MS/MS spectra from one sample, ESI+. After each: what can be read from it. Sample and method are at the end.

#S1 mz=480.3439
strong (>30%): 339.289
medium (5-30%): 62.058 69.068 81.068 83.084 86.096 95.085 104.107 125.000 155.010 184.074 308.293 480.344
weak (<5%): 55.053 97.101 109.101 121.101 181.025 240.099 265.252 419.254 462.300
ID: Likely the lipid LPC O-16:1 (C24H50NO6P, [M+H]+). Confidence 0.83.
Assigned peaks: m/z 86.096 C5H12N+ | m/z 95.085 C7H11+ | m/z 104.107 C5H14NO+ | m/z 125.000 C2H6O4P+ | m/z 155.010 C3H8O5P+ | m/z 184.074 C5H15NO4P+ | m/z 308.293 C20H38NO+ (loss of C4H13O5P) | m/z 339.289 C21H39O3+ (loss of C3H12NO3P) | m/z 480.344 C24H51NO6P+ precursor

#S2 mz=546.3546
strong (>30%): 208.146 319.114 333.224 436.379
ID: A weak lead: LPC 20:3, C28H52NO7P, [M+H]+. This scan alone may not settle the call. Confidence 0.58.
Assigned peaks: m/z 436.379 C27H50NO3+ (loss of CH3O4P)

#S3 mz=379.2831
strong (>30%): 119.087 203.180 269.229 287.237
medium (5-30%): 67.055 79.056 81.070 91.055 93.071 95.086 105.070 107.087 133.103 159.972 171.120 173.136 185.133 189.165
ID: Low-mass fragments fit 105.070 C8H9+, 95.086 C7H11+, 93.071 C7H9+, 81.070 C6H9+.

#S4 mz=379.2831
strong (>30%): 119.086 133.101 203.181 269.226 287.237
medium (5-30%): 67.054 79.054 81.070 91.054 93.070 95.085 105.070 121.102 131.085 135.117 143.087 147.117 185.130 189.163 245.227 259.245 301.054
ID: Low-mass fragments fit 147.117 C11H15+, 135.117 C10H15+, 133.101 C10H13+, 131.085 C10H11+, 105.070 C8H9+, 95.085 C7H11+, 93.070 C7H9+, 91.054 C7H7+, 81.070 C6H9+, 79.054 C6H7+, 67.054 C5H7+. Often a marker: 91.054 (benzyl or tropylium); isomers are possible.

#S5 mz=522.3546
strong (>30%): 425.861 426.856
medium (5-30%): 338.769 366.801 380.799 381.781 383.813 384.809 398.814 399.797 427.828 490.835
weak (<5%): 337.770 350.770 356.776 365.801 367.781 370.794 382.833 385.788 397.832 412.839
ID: The ion is C26H53NO7P+. This scan alone may not settle the call. Some main peaks are unassigned, so the spectrum may be mixed.

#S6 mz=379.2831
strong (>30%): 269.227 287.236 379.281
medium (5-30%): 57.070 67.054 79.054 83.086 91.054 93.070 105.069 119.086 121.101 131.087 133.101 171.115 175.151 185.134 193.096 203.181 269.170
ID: Low-mass fragments fit 133.101 C10H13+, 121.101 C9H13+, 119.086 C9H11+, 93.070 C7H9+, 91.054 C7H7+, 83.086 C6H11+, 79.054 C6H7+, 67.054 C5H7+, 57.070 C4H9+. Often a marker: 91.054 (benzyl or tropylium); isomers are possible.

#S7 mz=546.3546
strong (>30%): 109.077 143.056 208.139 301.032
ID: The ion is C28H53NO7P+. This scan alone may not settle the call.

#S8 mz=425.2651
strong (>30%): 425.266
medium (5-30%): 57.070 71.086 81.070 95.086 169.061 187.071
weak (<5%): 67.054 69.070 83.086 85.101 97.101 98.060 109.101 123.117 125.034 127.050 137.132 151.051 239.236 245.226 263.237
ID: Low-mass fragments fit 169.061 C7H9N2O3+, 137.132 C10H17+, 127.050 C5H7N2O2+, 125.034 C5H5N2O2+, 123.117 C9H15+, 109.101 C8H13+, 98.060 C5H8NO+, 97.101 C7H13+, 95.086 C7H11+, 85.101 C6H13+, 83.086 C6H11+, 81.070 C6H9+, 71.086 C5H11+, 69.070 C5H9+, 67.054 C5H7+, 57.070 C4H9+. Tentative formulas, best first: C22H37N2O6+ 0.12.

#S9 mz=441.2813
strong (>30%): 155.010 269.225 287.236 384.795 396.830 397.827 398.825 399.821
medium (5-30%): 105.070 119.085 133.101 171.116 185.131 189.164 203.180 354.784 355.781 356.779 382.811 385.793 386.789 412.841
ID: Low-mass fragments fit 133.101 C10H13+, 119.085 C9H11+, 105.070 C8H9+.

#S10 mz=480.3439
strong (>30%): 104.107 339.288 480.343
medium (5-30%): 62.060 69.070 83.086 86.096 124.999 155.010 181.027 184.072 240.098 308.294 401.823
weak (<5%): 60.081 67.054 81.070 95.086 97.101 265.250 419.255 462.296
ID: The ion is C24H51NO6P+.

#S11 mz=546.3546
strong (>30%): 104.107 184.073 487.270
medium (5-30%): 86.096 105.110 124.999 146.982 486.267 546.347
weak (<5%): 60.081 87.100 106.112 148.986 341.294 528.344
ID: Ion formula probably C26H54NNaO7P+. Likely class: Glycerophospholipids. Confidence 0.67.
Assigned peaks: m/z 60.081 C3H10N+ | m/z 86.096 C5H12N+ | m/z 104.107 C5H14NO+ | m/z 146.982 C2H5NaO4P+ | m/z 546.347 C26H54NNaO7P+ precursor

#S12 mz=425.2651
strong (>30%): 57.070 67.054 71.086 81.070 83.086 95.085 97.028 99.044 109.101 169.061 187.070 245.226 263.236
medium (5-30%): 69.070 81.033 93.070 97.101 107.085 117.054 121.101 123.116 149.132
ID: Low-mass fragments fit 169.061 C7H9N2O3+, 149.132 C11H17+, 123.116 C9H15+, 121.101 C9H13+, 109.101 C8H13+, 107.085 C8H11+, 99.044 C5H7O2+, 97.101 C7H13+, 95.085 C7H11+, 93.070 C7H9+, 83.086 C6H11+, 81.070 C6H9+, 71.086 C5H11+, 69.070 C5H9+, 67.054 C5H7+, 57.070 C4H9+.

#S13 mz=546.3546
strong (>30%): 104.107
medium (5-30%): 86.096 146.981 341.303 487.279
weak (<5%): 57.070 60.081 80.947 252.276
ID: Ion C26H54NNaO7P+, likely [M+Na]+ of C26H54NO7P; structure open. Likely class: Glycerophospholipids. Confidence 0.98.
Assigned peaks: m/z 86.096 C5H12N+ | m/z 104.107 C5H14NO+ | m/z 146.981 C2H5NaO4P+ | m/z 487.279 C23H45NaO7P+ (loss of C3H9N)

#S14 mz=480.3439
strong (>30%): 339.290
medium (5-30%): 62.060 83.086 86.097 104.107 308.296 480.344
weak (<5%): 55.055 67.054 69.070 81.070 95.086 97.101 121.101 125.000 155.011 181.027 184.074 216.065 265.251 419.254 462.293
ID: Likely the lipid LPC O-16:1 (C24H50NO6P, [M+H]+). Confidence 0.82.
Assigned peaks: m/z 62.060 C2H8NO+ | m/z 69.070 C5H9+ | m/z 81.070 C6H9+ | m/z 83.086 C6H11+ | m/z 86.097 C5H12N+ | m/z 95.086 C7H11+ | m/z 104.107 C5H14NO+ | m/z 125.000 C2H6O4P+ | m/z 184.074 C5H15NO4P+ | m/z 265.251 C18H33O+ | m/z 308.296 C20H38NO+ (loss of C4H13O5P) | m/z 339.290 C21H39O3+ (loss of C3H12NO3P) | m/z 480.344 C24H51NO6P+ precursor

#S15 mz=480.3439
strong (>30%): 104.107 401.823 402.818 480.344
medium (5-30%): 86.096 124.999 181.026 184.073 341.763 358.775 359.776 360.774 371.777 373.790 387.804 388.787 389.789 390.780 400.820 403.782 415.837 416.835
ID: Ion formula probably C24H51NO6P+. Some main peaks are unassigned, so the spectrum may be mixed.

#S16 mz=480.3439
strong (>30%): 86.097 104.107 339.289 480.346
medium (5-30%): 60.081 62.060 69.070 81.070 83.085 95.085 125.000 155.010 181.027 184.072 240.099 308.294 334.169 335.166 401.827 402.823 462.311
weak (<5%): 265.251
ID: Likely the lipid LPC O-16:1 (C24H50NO6P, [M+H]+). Confidence 0.82.
Assigned peaks: m/z 60.081 C3H10N+ | m/z 62.060 C2H8NO+ | m/z 69.070 C5H9+ | m/z 81.070 C6H9+ | m/z 83.085 C6H11+ | m/z 86.097 C5H12N+ | m/z 95.085 C7H11+ | m/z 104.107 C5H14NO+ | m/z 125.000 C2H6O4P+ | m/z 155.010 C3H8O5P+ | m/z 181.027 C5H10O5P+ | m/z 184.072 C5H15NO4P+ | m/z 240.099 C8H19NO5P+ | m/z 308.294 C20H38NO+ (loss of C4H13O5P) | m/z 339.289 C21H39O3+ (loss of C3H12NO3P) | m/z 480.346 C24H51NO6P+ precursor

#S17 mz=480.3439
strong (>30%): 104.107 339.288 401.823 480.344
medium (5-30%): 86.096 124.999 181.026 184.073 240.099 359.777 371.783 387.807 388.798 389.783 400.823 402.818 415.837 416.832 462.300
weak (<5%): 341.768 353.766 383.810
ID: The ion is C24H51NO6P+.

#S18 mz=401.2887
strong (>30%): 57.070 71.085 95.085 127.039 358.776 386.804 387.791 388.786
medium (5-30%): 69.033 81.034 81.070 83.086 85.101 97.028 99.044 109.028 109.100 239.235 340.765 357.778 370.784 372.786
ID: Ion formula probably C22H41O6+.

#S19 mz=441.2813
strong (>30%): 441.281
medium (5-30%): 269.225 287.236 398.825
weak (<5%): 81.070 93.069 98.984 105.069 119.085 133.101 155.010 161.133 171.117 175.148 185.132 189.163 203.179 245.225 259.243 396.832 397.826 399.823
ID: Low-mass fragments fit 171.117 C13H15+, 161.133 C12H17+, 133.101 C10H13+, 119.085 C9H11+, 105.069 C8H9+, 93.069 C7H9+, 81.070 C6H9+.

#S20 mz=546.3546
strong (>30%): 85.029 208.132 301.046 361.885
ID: The ion is C28H53NO7P+. This scan alone may not settle the call. Some main peaks are unassigned, so the spectrum may be mixed.

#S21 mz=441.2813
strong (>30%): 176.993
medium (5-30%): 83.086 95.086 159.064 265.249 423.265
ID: Mass differences fit C6H8O6 to 265.249. Low-mass fragments fit 95.086 C7H11+, 83.086 C6H11+.

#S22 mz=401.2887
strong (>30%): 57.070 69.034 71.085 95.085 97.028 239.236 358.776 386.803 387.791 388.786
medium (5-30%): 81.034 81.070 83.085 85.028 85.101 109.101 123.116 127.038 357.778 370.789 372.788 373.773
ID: Ion formula probably C22H41O6+. Confidence 0.85.
Assigned peaks: m/z 57.070 C4H9+ | m/z 69.034 C4H5O+ | m/z 71.085 C5H11+ | m/z 81.034 C5H5O+ | m/z 81.070 C6H9+ | m/z 83.085 C6H11+ | m/z 85.028 C4H5O2+ | m/z 85.101 C6H13+ | m/z 95.085 C7H11+ | m/z 97.028 C5H5O2+ | m/z 109.101 C8H13+ | m/z 123.116 C9H15+ | m/z 127.038 C6H7O3+ | m/z 239.236 C16H31O+ (loss of C6H10O5)
